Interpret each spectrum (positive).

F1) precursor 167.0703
(78.0470 22) C6H6+•
(79.0548 36) C6H7+ (C3H4O3 lost)
(81.0705 51) C6H9+ (C3H2O3 lost)
(84.9603 70)
(91.0547 18) C7H7+ (C2H4O3 lost)
(93.0339 17) C6H5O+ (C3H6O2 lost)
(93.0703 44) C7H9+ (C2H2O3 lost)
(95.0496 19) C6H7O+ (C3H4O2 lost)
(95.0860 32) C7H11+ (C2O3 lost)
(105.0703 28) C8H9+ (CH2O3 lost)
(107.0859 166)
(109.0651 90) C7H9O+ (C2H2O2 lost)
(109.1015 21)
(111.0444 90) C6H7O2+ (C3H4O lost)
(121.1014 67)
(123.0442 83) C7H7O2+ (C2H4O lost)
(123.0806 29)
(123.1170 22)
(124.0534 28)
(125.0600 55) C7H9O2+ (C2H2O lost)
(125.0962 21)
(131.0856 20)
(141.0545 34) C7H9O3+ (C2H2 lost)
(149.0598 29) C9H9O2+ (H2O lost)
(149.0961 99)
(151.0390 27) C8H7O3+ (CH4 lost)
(152.0468 27) C8H8O3+•
(167.0702 999) C9H11O3+ (precursor)
ID: C9H11O3+; most likely C9H10O3 as [M+H]+. No structure assigned. (p = 0.83). tR 144 s.

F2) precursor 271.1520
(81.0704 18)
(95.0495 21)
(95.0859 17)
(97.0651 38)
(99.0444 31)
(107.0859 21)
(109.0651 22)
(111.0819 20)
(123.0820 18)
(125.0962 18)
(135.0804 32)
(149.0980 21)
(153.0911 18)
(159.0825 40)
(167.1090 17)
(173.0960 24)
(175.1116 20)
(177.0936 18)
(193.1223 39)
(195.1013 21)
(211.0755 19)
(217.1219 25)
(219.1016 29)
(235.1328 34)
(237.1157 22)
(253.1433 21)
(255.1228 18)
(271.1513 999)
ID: Best ion formula, uncertain: C12H24NaO5+. A better scan would help confirm this. tR 144 s.

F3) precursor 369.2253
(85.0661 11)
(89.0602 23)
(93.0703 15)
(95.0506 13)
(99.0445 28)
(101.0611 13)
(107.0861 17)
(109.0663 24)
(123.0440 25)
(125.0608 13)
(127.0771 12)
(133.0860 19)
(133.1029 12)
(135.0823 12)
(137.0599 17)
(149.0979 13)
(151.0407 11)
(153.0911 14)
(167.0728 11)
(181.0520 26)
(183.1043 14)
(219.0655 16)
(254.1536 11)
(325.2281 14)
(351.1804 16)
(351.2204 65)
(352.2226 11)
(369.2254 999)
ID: Best ion formula, uncertain: C20H33O6+. A better scan would help confirm this. tR 145 s.

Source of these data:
Listed for the study as a whole: Homo sapiens, environmental samples
Instrument: Orbitrap (Q-Exactive)
Study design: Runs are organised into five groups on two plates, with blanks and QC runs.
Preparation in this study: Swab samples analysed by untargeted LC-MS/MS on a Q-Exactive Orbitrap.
Sample metadata: material: swab
